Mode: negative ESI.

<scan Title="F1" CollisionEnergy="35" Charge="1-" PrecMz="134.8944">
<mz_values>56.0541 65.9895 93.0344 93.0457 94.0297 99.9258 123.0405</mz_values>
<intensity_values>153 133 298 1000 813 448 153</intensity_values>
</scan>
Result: Not annotated. It comes off at 586 s.

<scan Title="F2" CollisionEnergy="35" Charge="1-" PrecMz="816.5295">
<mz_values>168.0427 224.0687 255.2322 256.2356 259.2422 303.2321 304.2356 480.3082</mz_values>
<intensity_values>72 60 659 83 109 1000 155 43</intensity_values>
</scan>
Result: Likely the lipid PC 36:4 (C44H80NO8P, [M+Cl]-). It comes off at 586 s.
Peak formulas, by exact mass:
  m/z 255.2322 C16H31O2-
  m/z 259.2422 C19H31-
  m/z 303.2321 C20H31O2-

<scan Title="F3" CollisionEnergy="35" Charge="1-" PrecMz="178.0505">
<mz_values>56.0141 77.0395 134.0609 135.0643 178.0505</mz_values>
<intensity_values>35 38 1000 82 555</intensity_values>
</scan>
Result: Tentatively Hippuric acid, O=C(O)CNC(=O)c1ccccc1 (C9H9NO3, [M-H]-). It comes off at 586 s.
Ranked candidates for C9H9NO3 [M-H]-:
  Hippuric acid, O=C(O)CNC(=O)c1ccccc1 (0.69)
  not listed (0.31)
Peak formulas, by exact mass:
  m/z 134.0609 C8H8NO- (CO2 lost)
  m/z 178.0505 C9H8NO3- precursor

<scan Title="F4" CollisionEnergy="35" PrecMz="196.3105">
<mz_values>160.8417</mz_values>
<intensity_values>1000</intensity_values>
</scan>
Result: Reads as inorganic or metal-containing ion. It comes off at 586 s.

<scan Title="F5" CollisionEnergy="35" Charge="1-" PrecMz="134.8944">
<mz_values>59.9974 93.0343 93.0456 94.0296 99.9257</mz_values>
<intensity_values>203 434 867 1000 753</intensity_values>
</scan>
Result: Unassigned. It comes off at 587 s.

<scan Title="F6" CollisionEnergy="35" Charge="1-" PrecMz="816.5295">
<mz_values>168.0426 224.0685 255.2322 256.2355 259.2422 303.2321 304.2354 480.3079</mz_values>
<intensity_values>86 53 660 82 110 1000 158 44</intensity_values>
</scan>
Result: Likely the lipid PC 36:4 (C44H80NO8P, [M+Cl]-). It comes off at 587 s.
Peak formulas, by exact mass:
  m/z 255.2322 C16H31O2-
  m/z 259.2422 C19H31-
  m/z 303.2321 C20H31O2-

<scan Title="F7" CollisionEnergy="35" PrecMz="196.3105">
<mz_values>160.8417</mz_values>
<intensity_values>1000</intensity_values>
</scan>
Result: Reads as inorganic or metal-containing ion. It comes off at 587 s.

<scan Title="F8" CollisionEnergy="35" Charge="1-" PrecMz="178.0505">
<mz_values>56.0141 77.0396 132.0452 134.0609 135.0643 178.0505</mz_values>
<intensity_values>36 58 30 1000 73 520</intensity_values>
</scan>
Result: Tentatively Hippuric acid, O=C(O)CNC(=O)c1ccccc1 (C9H9NO3, [M-H]-). It comes off at 587 s.
Ranked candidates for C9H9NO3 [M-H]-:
  Hippuric acid, O=C(O)CNC(=O)c1ccccc1 (0.69)
  not listed (0.31)
Peak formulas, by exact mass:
  m/z 77.0396 C6H5-
  m/z 134.0609 C8H8NO- (CO2 lost)
  m/z 178.0505 C9H8NO3- precursor

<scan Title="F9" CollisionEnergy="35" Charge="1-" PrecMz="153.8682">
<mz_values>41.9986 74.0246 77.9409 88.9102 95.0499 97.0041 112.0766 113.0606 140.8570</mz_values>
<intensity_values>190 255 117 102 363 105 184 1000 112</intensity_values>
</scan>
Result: No annotation. It comes off at 588 s.

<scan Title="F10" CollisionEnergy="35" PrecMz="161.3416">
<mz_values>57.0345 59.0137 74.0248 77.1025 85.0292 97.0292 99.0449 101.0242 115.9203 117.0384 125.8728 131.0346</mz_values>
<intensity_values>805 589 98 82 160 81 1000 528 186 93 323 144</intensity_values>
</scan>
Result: Unknown. It comes off at 588 s.

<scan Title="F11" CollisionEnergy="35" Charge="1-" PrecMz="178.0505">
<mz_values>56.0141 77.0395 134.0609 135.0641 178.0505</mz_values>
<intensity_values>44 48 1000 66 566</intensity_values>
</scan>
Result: Tentatively Hippuric acid, O=C(O)CNC(=O)c1ccccc1 (C9H9NO3, [M-H]-). It comes off at 588 s.
Ranked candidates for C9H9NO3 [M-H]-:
  Hippuric acid, O=C(O)CNC(=O)c1ccccc1 (0.69)
  not listed (0.31)
Peak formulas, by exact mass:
  m/z 56.0141 C2H2NO-
  m/z 77.0395 C6H5-
  m/z 134.0609 C8H8NO- (CO2 lost)
  m/z 178.0505 C9H8NO3- precursor

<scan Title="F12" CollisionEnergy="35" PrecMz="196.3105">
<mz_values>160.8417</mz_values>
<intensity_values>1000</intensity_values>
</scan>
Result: Reads as inorganic or metal-containing ion. It comes off at 588 s.

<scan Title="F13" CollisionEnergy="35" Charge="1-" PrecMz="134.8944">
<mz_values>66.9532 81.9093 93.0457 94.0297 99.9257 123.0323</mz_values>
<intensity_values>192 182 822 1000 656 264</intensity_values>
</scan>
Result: No confident match or formula. It comes off at 589 s.

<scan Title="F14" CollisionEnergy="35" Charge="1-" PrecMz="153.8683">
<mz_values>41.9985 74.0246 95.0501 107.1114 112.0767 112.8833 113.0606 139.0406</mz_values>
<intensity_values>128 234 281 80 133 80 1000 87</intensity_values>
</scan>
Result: No confident match or formula. It comes off at 589 s.

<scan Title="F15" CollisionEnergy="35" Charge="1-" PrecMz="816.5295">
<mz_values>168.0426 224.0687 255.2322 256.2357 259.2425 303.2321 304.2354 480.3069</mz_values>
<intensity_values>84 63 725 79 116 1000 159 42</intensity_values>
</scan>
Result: Likely the lipid PC 36:4 (C44H80NO8P, [M+Cl]-). It comes off at 589 s.
Peak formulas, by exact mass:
  m/z 255.2322 C16H31O2-
  m/z 259.2425 C19H31-
  m/z 303.2321 C20H31O2-

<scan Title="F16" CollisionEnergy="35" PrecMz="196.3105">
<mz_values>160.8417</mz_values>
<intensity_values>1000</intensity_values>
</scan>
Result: Reads as inorganic or metal-containing ion. It comes off at 589 s.

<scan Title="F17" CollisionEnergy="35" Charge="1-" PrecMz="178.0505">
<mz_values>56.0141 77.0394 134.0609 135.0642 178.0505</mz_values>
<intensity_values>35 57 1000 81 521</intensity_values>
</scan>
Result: Tentatively Hippuric acid, O=C(O)CNC(=O)c1ccccc1 (C9H9NO3, [M-H]-). It comes off at 589 s.
Ranked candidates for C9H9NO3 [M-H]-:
  Hippuric acid, O=C(O)CNC(=O)c1ccccc1 (0.69)
  not listed (0.31)
Peak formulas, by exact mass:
  m/z 77.0394 C6H5-
  m/z 134.0609 C8H8NO- (CO2 lost)
  m/z 178.0505 C9H8NO3- precursor

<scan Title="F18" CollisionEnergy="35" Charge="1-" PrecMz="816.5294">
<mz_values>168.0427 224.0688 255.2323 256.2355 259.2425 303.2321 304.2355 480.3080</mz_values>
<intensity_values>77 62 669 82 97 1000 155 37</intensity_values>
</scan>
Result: Likely the lipid PC 36:4 (C44H80NO8P, [M+Cl]-). It comes off at 590 s.
Peak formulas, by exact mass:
  m/z 255.2323 C16H31O2-
  m/z 259.2425 C19H31-
  m/z 303.2321 C20H31O2-

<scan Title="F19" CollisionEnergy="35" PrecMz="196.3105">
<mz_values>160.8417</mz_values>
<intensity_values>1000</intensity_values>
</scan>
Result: Reads as inorganic or metal-containing ion. It comes off at 590 s.

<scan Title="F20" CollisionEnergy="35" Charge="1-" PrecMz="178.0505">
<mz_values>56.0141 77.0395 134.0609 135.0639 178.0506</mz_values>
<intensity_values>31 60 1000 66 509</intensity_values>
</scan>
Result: Tentatively Hippuric acid, O=C(O)CNC(=O)c1ccccc1 (C9H9NO3, [M-H]-). It comes off at 590 s.
Ranked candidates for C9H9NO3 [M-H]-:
  Hippuric acid, O=C(O)CNC(=O)c1ccccc1 (0.69)
  not listed (0.31)
Peak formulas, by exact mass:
  m/z 77.0395 C6H5-
  m/z 134.0609 C8H8NO- (CO2 lost)
  m/z 178.0506 C9H8NO3- precursor

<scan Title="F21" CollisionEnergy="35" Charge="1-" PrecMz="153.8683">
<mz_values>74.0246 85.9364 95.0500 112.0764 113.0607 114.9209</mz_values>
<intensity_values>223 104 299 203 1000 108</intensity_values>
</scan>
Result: No annotation. It comes off at 591 s.

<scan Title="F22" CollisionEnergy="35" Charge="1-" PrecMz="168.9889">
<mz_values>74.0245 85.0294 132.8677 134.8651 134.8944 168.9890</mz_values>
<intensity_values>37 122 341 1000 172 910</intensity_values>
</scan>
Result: Reads as inorganic or metal-containing ion. It comes off at 591 s.

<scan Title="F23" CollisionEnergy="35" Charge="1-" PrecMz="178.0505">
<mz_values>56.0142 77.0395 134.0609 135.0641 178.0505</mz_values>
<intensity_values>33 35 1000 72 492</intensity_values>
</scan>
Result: Tentatively Hippuric acid, O=C(O)CNC(=O)c1ccccc1 (C9H9NO3, [M-H]-). It comes off at 591 s.
Ranked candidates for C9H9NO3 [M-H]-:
  Hippuric acid, O=C(O)CNC(=O)c1ccccc1 (0.69)
  not listed (0.31)
Peak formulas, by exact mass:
  m/z 134.0609 C8H8NO- (CO2 lost)
  m/z 178.0505 C9H8NO3- precursor

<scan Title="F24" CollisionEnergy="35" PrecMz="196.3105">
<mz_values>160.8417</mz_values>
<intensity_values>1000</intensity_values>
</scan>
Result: Reads as inorganic or metal-containing ion. It comes off at 591 s.

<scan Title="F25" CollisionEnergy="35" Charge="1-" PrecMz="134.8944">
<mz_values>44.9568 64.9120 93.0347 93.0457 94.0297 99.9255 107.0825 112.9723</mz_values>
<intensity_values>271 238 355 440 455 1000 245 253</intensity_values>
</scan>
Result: Unknown. It comes off at 591 s.

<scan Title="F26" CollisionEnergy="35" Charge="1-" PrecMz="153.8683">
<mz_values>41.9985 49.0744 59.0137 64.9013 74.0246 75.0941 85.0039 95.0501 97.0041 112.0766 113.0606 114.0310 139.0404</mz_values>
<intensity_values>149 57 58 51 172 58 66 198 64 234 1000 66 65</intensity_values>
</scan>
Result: Unassigned. It comes off at 592 s.

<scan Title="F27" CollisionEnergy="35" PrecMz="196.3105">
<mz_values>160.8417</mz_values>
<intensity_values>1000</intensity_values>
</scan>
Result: Reads as inorganic or metal-containing ion. It comes off at 592 s.

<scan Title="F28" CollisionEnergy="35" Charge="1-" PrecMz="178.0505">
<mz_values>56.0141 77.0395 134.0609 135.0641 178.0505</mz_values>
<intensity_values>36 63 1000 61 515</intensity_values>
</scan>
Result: Tentatively Hippuric acid, O=C(O)CNC(=O)c1ccccc1 (C9H9NO3, [M-H]-). It comes off at 592 s.
Ranked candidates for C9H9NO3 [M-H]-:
  Hippuric acid, O=C(O)CNC(=O)c1ccccc1 (0.69)
  not listed (0.31)
Peak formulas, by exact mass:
  m/z 77.0395 C6H5-
  m/z 134.0609 C8H8NO- (CO2 lost)
  m/z 178.0505 C9H8NO3- precursor

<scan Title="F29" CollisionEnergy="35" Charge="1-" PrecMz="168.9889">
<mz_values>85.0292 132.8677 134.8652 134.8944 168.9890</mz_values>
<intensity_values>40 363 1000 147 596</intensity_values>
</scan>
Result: Reads as inorganic or metal-containing ion. It comes off at 593 s.

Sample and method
Mass spectrometer: Thermo Orbitrap Exploris 480
Run type: pooled QC
This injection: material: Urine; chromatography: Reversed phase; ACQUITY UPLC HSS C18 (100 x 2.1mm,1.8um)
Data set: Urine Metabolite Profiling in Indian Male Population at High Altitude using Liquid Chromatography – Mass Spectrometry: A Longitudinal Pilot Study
